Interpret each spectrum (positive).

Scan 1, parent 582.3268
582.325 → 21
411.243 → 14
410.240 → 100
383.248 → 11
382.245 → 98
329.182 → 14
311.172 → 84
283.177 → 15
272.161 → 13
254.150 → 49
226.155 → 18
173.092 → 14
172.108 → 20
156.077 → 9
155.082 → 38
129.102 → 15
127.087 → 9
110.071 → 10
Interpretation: Ion C26H44N7O8+, likely [M+H]+ of C26H43N7O8; structure open. This scan alone may not settle the call. It comes off at 123 s.
Assigned peaks: 110.071 C5H8N3+; 127.087 C6H11N2O+; 129.102 C6H13N2O+; 155.082 C7H11N2O2+; 156.077 C6H10N3O2+; 172.108 C7H14N3O2+; 173.092 C7H13N2O3+; 226.155 C11H20N3O2+; 254.150 C12H20N3O3+; 272.161 C12H22N3O4+; 311.172 C14H23N4O4+; 329.182 C14H25N4O5+; 410.240 C19H32N5O5+ loss of C7H12N2O3; 582.325 C26H44N7O8+ precursor

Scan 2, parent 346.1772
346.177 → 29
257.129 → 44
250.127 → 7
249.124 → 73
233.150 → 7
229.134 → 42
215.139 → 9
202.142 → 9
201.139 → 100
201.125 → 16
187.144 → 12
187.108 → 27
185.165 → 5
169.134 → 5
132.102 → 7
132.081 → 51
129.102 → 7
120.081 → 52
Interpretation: Tentative formulas, best first: C18H24N3O4+ (score 0.53, explains 86%). If right, neutral C18H23N3O4, [M+H]+. If C18H24N3O4+: peaks explained: 257.129 C15H17N2O2+, 249.124 C13H17N2O3+, 229.134 C14H17N2O+, 215.139 C10H19N2O3+, 201.139 C13H17N2+, 201.125 C9H17N2O3+, 187.144 C9H19N2O2+, 187.108 C8H15N2O3+, 169.134 C9H17N2O+, 132.102 C6H14NO2+, 132.081 C9H10N+, 129.102 C6H13N2O+, 120.081 C8H10N+. It comes off at 124 s.

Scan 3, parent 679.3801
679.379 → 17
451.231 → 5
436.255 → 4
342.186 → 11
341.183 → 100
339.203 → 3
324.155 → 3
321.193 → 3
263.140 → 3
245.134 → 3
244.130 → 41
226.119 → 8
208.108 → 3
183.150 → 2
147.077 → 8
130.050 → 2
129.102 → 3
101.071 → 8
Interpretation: Best ion formula, uncertain: C31H51N8O9+. It comes off at 125 s.
Assigned peaks: 101.071 C4H9N2O+; 147.077 C5H11N2O3+; 226.119 C10H16N3O3+; 244.130 C10H18N3O4+; 451.231 C20H31N6O6+; 679.379 C31H51N8O9+ precursor

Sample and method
Organism or sample type: Pseudomonas sp. GV058
MS platform: Q Exactive
Strain: Pseudomonas sp. GV058
Extract: methanol-water (1:1)
Material: culture supernatant
Medium: R2A
Method: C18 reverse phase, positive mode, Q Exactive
Data set: Populus trees 153 microbial isolates
Keywords: Populus tree, Plant-microbiome
